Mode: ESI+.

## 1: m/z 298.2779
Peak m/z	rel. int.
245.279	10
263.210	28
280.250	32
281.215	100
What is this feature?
Best ion formula, uncertain: C18H36NO2+. This scan alone may not settle the call. Much of the strong signal is not assigned to this ion. It comes off at 0.6 min.

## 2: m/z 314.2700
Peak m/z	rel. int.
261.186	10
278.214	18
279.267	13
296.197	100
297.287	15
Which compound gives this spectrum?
The ion is C18H36NO3+. This scan alone may not settle the call. Much of the strong signal is not assigned to this ion. It comes off at 0.6 min.

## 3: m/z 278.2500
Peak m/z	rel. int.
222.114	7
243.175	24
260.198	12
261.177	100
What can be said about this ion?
The ion is C18H32NO+. This scan alone may not settle the call. Much of the strong signal is not assigned to this ion. It comes off at 0.8 min.

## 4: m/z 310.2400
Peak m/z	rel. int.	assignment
274.296	5
275.224	10
278.339	33
292.231	100	C18H30NO2+ (loss of H2O)
293.223	54
What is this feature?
The ion is C18H32NO3+. This scan alone may not settle the call. Estimated probability 0.96. It comes off at 0.9 min.

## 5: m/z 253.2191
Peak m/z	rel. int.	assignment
95.087	100	C7H11+
97.102	24	C7H13+
98.985	11
109.102	84	C8H13+
111.118	20	C8H15+
121.103	12	C9H13+
123.118	65	C9H15+
125.134	13	C9H17+
137.134	33	C10H17+
141.129	62	C9H17O+
151.150	18	C11H19+
155.145	27	C10H19O+ (loss of C6H10O)
207.213	54	C15H27+ (loss of CH2O2)
217.197	42	C16H25+ (loss of 2 H2O)
229.926	45
235.208	44	C16H27O+ (loss of H2O)
235.243	10
253.218	47	C16H29O2+ precursor
Identity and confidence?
Best ion formula, uncertain: C16H29O2+. Estimated probability 0.56. It comes off at 1.3 min.

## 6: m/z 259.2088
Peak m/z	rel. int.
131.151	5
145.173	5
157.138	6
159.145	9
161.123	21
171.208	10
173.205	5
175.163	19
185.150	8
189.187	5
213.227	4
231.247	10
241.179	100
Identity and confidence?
Best ion formula, uncertain: C18H27O+. This ion alone may not settle the call. Much of the strong signal is not assigned to this ion. It comes off at 1.6 min.

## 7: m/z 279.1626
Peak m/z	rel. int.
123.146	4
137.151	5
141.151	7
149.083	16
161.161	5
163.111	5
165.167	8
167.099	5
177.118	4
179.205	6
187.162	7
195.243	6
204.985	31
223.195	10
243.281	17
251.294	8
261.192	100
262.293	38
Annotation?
Best ion formula, uncertain: C16H23O4+. This scan alone may not settle the call. Much of the strong signal is not assigned to this ion. It comes off at 2.0 min.

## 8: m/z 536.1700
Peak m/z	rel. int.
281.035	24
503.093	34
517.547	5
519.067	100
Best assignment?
Reads as siloxane background ion. This scan alone may not settle the call. Estimated probability 0.93. It comes off at 2.1 min.

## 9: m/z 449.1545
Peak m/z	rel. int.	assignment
109.077	6
147.119	8	C11H15+
260.995	30	C5H11O8P2+
337.027	100	C11H15O8P2+
393.091	85	C15H23O8P2+ (loss of C4H8)
449.152	12	C19H31O8P2+ precursor
Identity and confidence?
C19H31O8P2+; most likely C19H30O8P2 as [M+H]+. No structure assigned. Estimated probability 0.72. It comes off at 2.2 min.
Candidates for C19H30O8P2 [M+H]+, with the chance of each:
  CC(C)(C)c1ccc(OP2(=O)OCC3(COP(=O)(O)OC3)CO2)c(C(C)(C)C)c1, p=0.32
  other, p=0.68

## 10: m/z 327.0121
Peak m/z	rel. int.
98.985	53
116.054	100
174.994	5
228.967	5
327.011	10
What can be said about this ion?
Best ion formula, uncertain: C9H19Cl3O4P+. This scan alone may not settle the call. Much of the strong signal is not assigned to this ion. It comes off at 2.8 min.

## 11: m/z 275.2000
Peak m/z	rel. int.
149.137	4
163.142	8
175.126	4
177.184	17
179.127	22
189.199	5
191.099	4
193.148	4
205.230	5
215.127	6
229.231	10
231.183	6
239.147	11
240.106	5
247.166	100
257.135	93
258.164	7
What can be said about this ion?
Best ion formula, uncertain: C18H27O2+. This scan alone may not settle the call. Much of the strong signal is not assigned to this ion. It comes off at 2.9 min.

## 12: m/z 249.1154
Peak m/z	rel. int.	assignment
217.088	32	C13H13O3+ (loss of CH4O)
231.213	2
249.115	100	C14H17O4+ precursor
Identity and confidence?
Best ion formula, uncertain: C14H17O4+. Estimated probability 0.83. It comes off at 3.4 min.

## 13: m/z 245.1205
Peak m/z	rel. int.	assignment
98.985	1
117.011	1
147.022	2
151.017	3
163.017	4
203.072	19	C12H11O3+ (loss of C3H6)
203.109	1	C13H15O2+ (loss of C2H2O)
213.130	4
217.089	1	C13H13O3+ (loss of C2H4)
217.125	4	C14H17O2+ (loss of CO)
245.120	100	C15H17O3+ precursor
Which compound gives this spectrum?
Best ion formula, uncertain: C15H17O3+. Estimated probability 0.66. It comes off at 3.7 min.

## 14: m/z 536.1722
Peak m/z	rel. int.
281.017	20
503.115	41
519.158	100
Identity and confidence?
Reads as siloxane background ion. This scan alone may not settle the call. Estimated probability 0.93. It comes off at 3.8 min.

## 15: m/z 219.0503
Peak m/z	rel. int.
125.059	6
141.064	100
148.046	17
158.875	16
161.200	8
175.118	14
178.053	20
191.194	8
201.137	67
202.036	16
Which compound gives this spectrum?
Best ion formula, uncertain: C12H11O2S+. This scan alone may not settle the call. Much of the strong signal is not assigned to this ion. It comes off at 4.0 min.

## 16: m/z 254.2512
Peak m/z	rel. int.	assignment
219.189	51
236.145	13
237.227	100	C16H29O+ (loss of NH3)
Identity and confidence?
Best ion formula, uncertain: C16H32NO+. This scan alone may not settle the call. Estimated probability 0.66. It comes off at 4.1 min.

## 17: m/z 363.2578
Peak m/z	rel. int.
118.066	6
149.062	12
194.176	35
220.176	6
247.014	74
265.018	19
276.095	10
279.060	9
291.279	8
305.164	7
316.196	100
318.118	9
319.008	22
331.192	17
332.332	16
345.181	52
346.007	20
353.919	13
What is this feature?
Best ion formula, uncertain: C22H35O4+. This scan alone may not settle the call. Much of the strong signal is not assigned to this ion. It comes off at 4.1 min.

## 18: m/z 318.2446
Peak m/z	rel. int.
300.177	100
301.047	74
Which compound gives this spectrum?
Best ion formula, uncertain: C20H32NO2+. This scan alone may not settle the call. Much of the strong signal is not assigned to this ion. It comes off at 4.5 min.

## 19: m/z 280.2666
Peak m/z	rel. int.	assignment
95.087	13	C7H11+
97.102	7	C7H13+
109.102	13	C8H13+
114.093	6	C6H12NO+
121.102	6	C9H13+
123.118	9	C9H15+
128.108	6	C7H14NO+
133.103	7	C10H13+
135.118	7	C10H15+
137.134	6	C10H17+
147.118	6	C11H15+
149.134	7	C11H17+
161.134	6
163.150	6	C12H19+
165.166	6	C12H21+
245.229	43	C18H29+ (loss of H2O + NH3)
263.240	60	C18H31O+ (loss of NH3)
280.267	100	C18H34NO+ precursor
Identity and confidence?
A weak lead: FA 18:2 amide, C18H33NO, [M+H]+. Estimated probability 0.58. It comes off at 5.3 min.

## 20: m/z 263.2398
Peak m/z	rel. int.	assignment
93.071	4	C7H9+
95.087	22	C7H11+
107.087	5	C8H11+
109.102	19	C8H13+
119.087	5	C9H11+
121.103	8	C9H13+
123.118	12	C9H15+
133.103	8	C10H13+
135.118	7	C10H15+
137.134	7	C10H17+
147.118	7	C11H15+
149.134	6	C11H17+
151.150	4	C11H19+
161.134	7	C12H17+
163.150	6	C12H19+
175.150	6	C13H19+ (loss of C5H12O)
245.229	32	C18H29+ (loss of H2O)
263.240	100	C18H31O+ precursor
Best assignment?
C18H31O+; most likely C18H32O2 as [M+H-H2O]+. No structure assigned. Likely class: Fatty Acyls. Estimated probability 0.82. It comes off at 5.3 min.

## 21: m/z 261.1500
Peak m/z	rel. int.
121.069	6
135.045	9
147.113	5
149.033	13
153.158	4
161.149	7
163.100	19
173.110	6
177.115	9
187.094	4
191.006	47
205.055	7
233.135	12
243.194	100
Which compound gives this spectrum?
The ion is C16H21O3+. This scan alone may not settle the call. Much of the strong signal is not assigned to this ion. It comes off at 5.6 min.

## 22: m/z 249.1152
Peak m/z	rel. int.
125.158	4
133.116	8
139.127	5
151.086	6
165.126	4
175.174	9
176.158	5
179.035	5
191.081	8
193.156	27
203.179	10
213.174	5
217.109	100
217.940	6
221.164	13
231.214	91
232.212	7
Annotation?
Best ion formula, uncertain: C14H17O4+. This scan alone may not settle the call. Much of the strong signal is not assigned to this ion. It comes off at 5.7 min.

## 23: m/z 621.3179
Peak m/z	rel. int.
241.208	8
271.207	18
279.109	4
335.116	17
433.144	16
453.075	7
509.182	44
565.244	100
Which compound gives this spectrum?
The ion is C33H51O7P2+. This scan alone may not settle the call. It comes off at 6.0 min.

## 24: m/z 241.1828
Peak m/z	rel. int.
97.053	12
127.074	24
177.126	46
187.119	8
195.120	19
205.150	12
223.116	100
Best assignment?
The ion is C14H25O3+. This scan alone may not settle the call. Much of the strong signal is not assigned to this ion. It comes off at 6.0 min.

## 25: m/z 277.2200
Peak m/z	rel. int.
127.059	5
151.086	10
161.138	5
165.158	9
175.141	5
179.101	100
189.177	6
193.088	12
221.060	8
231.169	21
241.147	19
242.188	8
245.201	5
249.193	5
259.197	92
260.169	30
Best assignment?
Best ion formula, uncertain: C18H29O2+. This scan alone may not settle the call. Much of the strong signal is not assigned to this ion. It comes off at 6.1 min.

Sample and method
Organism: Mus musculus
Instrument: LTQ Orbitrap Velos
Preparation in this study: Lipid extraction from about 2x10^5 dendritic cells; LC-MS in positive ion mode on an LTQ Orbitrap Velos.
Material: dendritic cells
Method: lipidomics, positive mode, LTQ Orbitrap Velos
Time: 0 h
Treatment: untreated
Data set: Mouse dendritic cell lipidome response to wild-type West Nile virus (WNV-NY)
